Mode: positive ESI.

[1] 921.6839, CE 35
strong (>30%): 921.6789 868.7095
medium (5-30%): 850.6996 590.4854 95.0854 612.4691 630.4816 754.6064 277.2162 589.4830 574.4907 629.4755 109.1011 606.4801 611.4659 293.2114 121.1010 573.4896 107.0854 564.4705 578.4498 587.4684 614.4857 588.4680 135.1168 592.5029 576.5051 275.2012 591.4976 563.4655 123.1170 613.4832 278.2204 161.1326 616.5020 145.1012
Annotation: Ion formula probably C55H94NaO9+. This ion alone may not settle the call. (p = 0.59) The spectrum may be mixed. It comes off at 421 s.
Assigned peaks: 95.0854 C7H11+; 107.0854 C8H11+; 109.1011 C8H13+; 123.1170 C9H15+; 145.1012 C11H13+; 161.1326 C12H17+; 275.2012 C18H27O2+; 277.2162 C18H29O2+; 293.2114 C18H29O3+; 573.4896 C37H65O4+; 587.4684 C37H63O5+; 630.4816 C37H67NaO6+•; 754.6064 C46H83NaO6+•; 921.6789 precursor

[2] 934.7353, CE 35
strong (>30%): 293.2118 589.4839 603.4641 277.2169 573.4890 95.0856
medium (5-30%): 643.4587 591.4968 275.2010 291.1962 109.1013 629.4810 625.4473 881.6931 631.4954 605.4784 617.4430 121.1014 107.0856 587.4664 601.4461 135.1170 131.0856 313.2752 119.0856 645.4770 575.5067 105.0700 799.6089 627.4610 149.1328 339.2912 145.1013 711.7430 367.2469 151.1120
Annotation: Ion formula probably C55H100NO10+. It comes off at 421 s.
Assigned peaks: 95.0856 C7H11+; 105.0700 C8H9+; 107.0856 C8H11+; 109.1013 C8H13+; 119.0856 C9H11+; 131.0856 C10H11+; 145.1013 C11H13+; 149.1328 C11H17+; 151.1120 C10H15O+; 275.2010 C18H27O2+; 277.2169 C18H29O2+; 291.1962 C18H27O3+; 293.2118 C18H29O3+; 313.2752 C19H37O3+; 367.2469 C21H35O5+; 573.4890 C37H65O4+; 587.4664 C37H63O5+; 589.4839 C37H65O5+; 591.4968 C37H67O5+; 601.4461 C37H61O6+; 603.4641 C37H63O6+; 605.4784 C37H65O6+; 617.4430 C37H61O7+; 631.4954 C39H67O6+; 881.6931 C51H95NO10+•

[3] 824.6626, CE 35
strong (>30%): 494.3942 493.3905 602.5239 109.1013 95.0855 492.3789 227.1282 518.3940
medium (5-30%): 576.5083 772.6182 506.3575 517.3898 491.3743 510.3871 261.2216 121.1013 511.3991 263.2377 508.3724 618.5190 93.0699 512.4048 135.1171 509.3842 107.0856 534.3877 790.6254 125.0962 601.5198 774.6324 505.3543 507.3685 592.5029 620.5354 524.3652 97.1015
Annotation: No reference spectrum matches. Formula: undetermined. Fragments with one fitting formula: 125.0962 C8H13O+, 109.1013 C8H13+, 107.0856 C8H11+, 97.1015 C7H13+, 95.0855 C7H11+, 93.0699 C7H9+. It comes off at 422 s.

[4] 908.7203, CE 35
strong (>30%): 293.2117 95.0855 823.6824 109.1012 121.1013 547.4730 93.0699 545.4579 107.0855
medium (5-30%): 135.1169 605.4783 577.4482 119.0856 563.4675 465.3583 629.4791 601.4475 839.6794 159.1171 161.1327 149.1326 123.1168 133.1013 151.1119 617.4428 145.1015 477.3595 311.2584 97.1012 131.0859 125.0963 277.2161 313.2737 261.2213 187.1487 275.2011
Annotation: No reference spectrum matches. Formula: undetermined. Fragments with one fitting formula: 161.1327 C12H17+, 159.1171 C12H15+, 151.1119 C10H15O+, 149.1326 C11H17+, 145.1015 C11H13+, 133.1013 C10H13+, 131.0859 C10H11+, 125.0963 C8H13O+, 123.1168 C9H15+, 119.0856 C9H11+, 109.1012 C8H13+, 107.0855 C8H11+, 97.1012 C7H13+, 95.0855 C7H11+, 93.0699 C7H9+. It comes off at 421 s.

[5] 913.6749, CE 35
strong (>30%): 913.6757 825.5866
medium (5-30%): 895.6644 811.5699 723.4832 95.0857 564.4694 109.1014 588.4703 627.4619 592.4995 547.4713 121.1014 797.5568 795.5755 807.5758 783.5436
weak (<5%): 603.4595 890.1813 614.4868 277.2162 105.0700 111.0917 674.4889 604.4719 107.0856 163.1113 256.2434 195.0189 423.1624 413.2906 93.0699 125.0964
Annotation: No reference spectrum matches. Formula: undetermined. Fragments with one fitting formula: 125.0964 C8H13O+, 111.0917 C6H11N2+, 109.1014 C8H13+, 107.0856 C8H11+, 105.0700 C8H9+, 95.0857 C7H11+, 93.0699 C7H9+. The spectrum may be mixed. It comes off at 423 s.

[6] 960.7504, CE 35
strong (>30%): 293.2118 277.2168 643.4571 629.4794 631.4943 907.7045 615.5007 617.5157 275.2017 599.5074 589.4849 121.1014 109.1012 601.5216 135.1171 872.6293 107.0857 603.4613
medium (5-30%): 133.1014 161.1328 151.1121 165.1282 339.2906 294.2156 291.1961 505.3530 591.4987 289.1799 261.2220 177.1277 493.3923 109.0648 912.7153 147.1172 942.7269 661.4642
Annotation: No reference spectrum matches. Formula: undetermined. Fragments with one fitting formula: 165.1282 C11H17O+, 161.1328 C12H17+, 151.1121 C10H15O+, 147.1172 C11H15+, 133.1014 C10H13+, 109.1012 C8H13+, 109.0648 C7H9O+, 107.0857 C8H11+. It comes off at 421 s.

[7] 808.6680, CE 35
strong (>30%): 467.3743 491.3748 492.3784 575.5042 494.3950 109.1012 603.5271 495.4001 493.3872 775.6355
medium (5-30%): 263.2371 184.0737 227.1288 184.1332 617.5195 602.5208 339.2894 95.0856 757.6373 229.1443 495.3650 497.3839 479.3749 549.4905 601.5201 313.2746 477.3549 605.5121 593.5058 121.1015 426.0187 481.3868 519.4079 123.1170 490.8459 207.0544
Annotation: Ion formula probably C48H90NO8+. Class: Glycerolipids. This scan alone may not settle the call. (p = 0.84). It comes off at 421 s.
Assigned peaks: 95.0856 C7H11+; 109.1012 C8H13+; 123.1170 C9H15+; 184.0737 C9H12O4+•; 184.1332 C10H18NO2+; 227.1288 C12H19O4+; 229.1443 C12H21O4+; 263.2371 C18H31O+; 313.2746 C19H37O3+; 339.2894 C21H39O3+; 467.3743 C28H51O5+; 479.3749 C29H51O5+; 491.3748 C30H51O5+; 493.3872 C30H53O5+; 494.3950 C30H54O5+•; 497.3839 C29H53O6+; 549.4905 C35H65O4+; 575.5042 C37H67O4+; 601.5201 C39H69O4+; 605.5121 C38H69O5+; 775.6355 C47H85NO7+•

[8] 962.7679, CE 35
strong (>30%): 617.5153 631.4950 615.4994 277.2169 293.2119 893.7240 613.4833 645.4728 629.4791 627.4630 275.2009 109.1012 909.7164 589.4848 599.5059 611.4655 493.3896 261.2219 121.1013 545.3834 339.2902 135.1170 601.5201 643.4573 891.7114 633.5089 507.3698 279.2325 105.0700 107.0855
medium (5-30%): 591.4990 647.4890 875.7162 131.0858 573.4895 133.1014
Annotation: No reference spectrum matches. Formula: undetermined. Fragments with one fitting formula: 133.1014 C10H13+, 131.0858 C10H11+, 109.1012 C8H13+, 107.0855 C8H11+, 105.0700 C8H9+. It comes off at 421 s.

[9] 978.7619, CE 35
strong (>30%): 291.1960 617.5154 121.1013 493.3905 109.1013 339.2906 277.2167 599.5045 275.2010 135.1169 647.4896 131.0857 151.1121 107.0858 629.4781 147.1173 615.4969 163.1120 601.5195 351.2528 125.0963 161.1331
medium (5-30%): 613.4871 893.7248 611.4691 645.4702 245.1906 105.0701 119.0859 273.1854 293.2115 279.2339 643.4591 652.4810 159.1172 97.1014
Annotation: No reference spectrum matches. Formula: undetermined. Fragments with one fitting formula: 163.1120 C11H15O+, 161.1331 C12H17+, 159.1172 C12H15+, 151.1121 C10H15O+, 147.1173 C11H15+, 131.0857 C10H11+, 125.0963 C8H13O+, 119.0859 C9H11+, 109.1013 C8H13+, 107.0858 C8H11+, 105.0701 C8H9+, 97.1014 C7H13+. It comes off at 421 s.

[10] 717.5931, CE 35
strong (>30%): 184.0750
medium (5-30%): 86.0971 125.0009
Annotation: Tentatively the lipid SM 35:1;O2 (C40H82N2O6P, [M]+). (p = 0.54). It comes off at 422 s.
Assigned peaks: 86.0971 C5H12N+; 184.0750 C12H10NO+

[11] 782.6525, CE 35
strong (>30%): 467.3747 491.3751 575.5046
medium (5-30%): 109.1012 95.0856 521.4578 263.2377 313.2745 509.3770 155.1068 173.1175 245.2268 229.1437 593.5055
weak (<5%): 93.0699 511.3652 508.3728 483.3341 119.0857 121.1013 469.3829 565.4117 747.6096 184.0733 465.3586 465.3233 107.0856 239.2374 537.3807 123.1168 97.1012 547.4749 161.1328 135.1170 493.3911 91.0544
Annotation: Ion formula probably C46H88NO8+. It comes off at 422 s.
Assigned peaks: 93.0699 C7H9+; 95.0856 C7H11+; 109.1012 C8H13+; 119.0857 C9H11+; 155.1068 C9H15O2+; 173.1175 C9H17O3+; 229.1437 C12H21O4+; 245.2268 C18H29+; 263.2377 C18H31O+; 313.2745 C19H37O3+; 467.3747 C28H51O5+; 483.3341 C27H47O7+; 511.3652 C29H51O7+; 521.4578 C33H61O4+; 575.5046 C37H67O4+

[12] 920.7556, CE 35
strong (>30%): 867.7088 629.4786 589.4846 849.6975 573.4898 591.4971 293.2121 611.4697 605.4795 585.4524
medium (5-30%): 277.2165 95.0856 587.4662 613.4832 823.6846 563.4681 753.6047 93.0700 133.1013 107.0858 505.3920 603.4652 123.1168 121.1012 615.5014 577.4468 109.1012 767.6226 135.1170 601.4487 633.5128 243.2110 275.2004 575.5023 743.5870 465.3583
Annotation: Ion formula probably C55H102NO9+. (p = 0.65). It comes off at 421 s.
Assigned peaks: 93.0700 C7H9+; 95.0856 C7H11+; 107.0858 C8H11+; 109.1012 C8H13+; 123.1168 C9H15+; 133.1013 C10H13+; 243.2110 C18H27+; 275.2004 C18H27O2+; 277.2165 C18H29O2+; 293.2121 C18H29O3+; 465.3583 C28H49O5+; 505.3920 C34H51NO2+•; 563.4681 C35H63O5+; 573.4898 C37H65O4+; 575.5023 C37H67O4+; 577.4468 C35H61O6+; 587.4662 C37H63O5+; 589.4846 C37H65O5+; 591.4971 C37H67O5+; 605.4795 C37H65O6+; 615.5014 C39H67O5+; 823.6846 C53H91O6+ (C2H11NO3 lost); 849.6975 C55H93O6+ (H9NO3 lost); 867.7088 C55H95O7+ (2 H2O + NH3 lost)

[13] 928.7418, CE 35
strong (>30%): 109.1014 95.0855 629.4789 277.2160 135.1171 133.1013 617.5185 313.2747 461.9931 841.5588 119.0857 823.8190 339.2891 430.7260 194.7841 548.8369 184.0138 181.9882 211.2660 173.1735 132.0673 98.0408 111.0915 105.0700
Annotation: Ion formula probably C60H98NO6+. Class: Glycerolipids. (p = 0.76). It comes off at 423 s.
Assigned peaks: 95.0855 C7H11+; 105.0700 C8H9+; 109.1014 C8H13+; 119.0857 C9H11+; 133.1013 C10H13+; 277.2160 C18H29O2+; 313.2747 C19H37O3+; 339.2891 C21H39O3+; 617.5185 C42H67NO2+•; 629.4789 C39H65O6+

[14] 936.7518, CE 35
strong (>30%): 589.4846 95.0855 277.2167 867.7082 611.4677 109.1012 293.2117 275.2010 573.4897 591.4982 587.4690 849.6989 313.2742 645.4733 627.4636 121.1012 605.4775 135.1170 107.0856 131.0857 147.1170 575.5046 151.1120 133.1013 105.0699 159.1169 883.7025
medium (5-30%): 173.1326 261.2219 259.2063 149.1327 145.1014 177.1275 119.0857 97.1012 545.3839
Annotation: Ion formula probably C55H102NO10+. (p = 0.65). It comes off at 422 s.
Assigned peaks: 95.0855 C7H11+; 97.1012 C7H13+; 105.0699 C8H9+; 107.0856 C8H11+; 109.1012 C8H13+; 119.0857 C9H11+; 131.0857 C10H11+; 133.1013 C10H13+; 145.1014 C11H13+; 147.1170 C11H15+; 149.1327 C11H17+; 151.1120 C10H15O+; 159.1169 C12H15+; 173.1326 C13H17+; 177.1275 C12H17O+; 259.2063 C18H27O+; 261.2219 C18H29O+; 275.2010 C18H27O2+; 277.2167 C18H29O2+; 293.2117 C18H29O3+; 313.2742 C19H37O3+; 573.4897 C37H65O4+; 575.5046 C37H67O4+; 587.4690 C37H63O5+; 589.4846 C37H65O5+; 591.4982 C37H67O5+; 605.4775 C37H65O6+; 883.7025 C55H95O8+ (2 H2O + NH3 lost)

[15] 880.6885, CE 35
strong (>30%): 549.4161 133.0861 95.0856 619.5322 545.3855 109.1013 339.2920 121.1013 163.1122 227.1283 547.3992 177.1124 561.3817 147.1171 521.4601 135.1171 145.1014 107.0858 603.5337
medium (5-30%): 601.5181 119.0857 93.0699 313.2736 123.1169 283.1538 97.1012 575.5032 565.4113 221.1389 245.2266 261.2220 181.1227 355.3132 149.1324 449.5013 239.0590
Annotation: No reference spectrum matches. Formula: undetermined. Fragments with one fitting formula: 163.1122 C11H15O+, 149.1324 C11H17+, 147.1171 C11H15+, 145.1014 C11H13+, 133.0861 C6H13O3+, 123.1169 C9H15+, 119.0857 C9H11+, 109.1013 C8H13+, 107.0858 C8H11+, 97.1012 C7H13+, 95.0856 C7H11+, 93.0699 C7H9+. The spectrum may be mixed. It comes off at 421 s.

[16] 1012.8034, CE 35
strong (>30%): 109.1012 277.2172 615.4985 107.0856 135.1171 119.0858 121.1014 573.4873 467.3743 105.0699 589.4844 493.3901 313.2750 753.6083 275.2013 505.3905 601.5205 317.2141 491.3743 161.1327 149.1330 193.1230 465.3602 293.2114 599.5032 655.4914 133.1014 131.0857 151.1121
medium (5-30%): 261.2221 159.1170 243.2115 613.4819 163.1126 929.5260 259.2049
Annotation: Ion formula probably C58H110NO12+. This scan alone may not settle the call. (p = 0.75). It comes off at 422 s.
Assigned peaks: 105.0699 C8H9+; 107.0856 C8H11+; 109.1012 C8H13+; 119.0858 C9H11+; 131.0857 C10H11+; 133.1014 C10H13+; 149.1330 C11H17+; 151.1121 C10H15O+; 159.1170 C12H15+; 161.1327 C12H17+; 163.1126 C11H15O+; 193.1230 C12H17O2+; 243.2115 C18H27+; 259.2049 C18H27O+; 261.2221 C18H29O+; 275.2013 C18H27O2+; 277.2172 C18H29O2+; 293.2114 C18H29O3+; 313.2750 C19H37O3+; 317.2141 C23H27N+•; 465.3602 C31H47NO2+•; 467.3743 C28H51O5+; 491.3743 C30H51O5+; 493.3901 C30H53O5+; 505.3905 C31H53O5+; 573.4873 C37H65O4+; 589.4844 C37H65O5+; 601.5205 C39H69O4+; 753.6083 C41H85O11+

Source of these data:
Species: Homo sapiens
Acquired on: Obitrap ID-X Tribrid
Time: 2-10 days (fresh, pre-placement)
Decomposition stage: Fresh
Clinical group: deceased body donor
Method: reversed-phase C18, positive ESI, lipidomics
Material: tibial bone
Data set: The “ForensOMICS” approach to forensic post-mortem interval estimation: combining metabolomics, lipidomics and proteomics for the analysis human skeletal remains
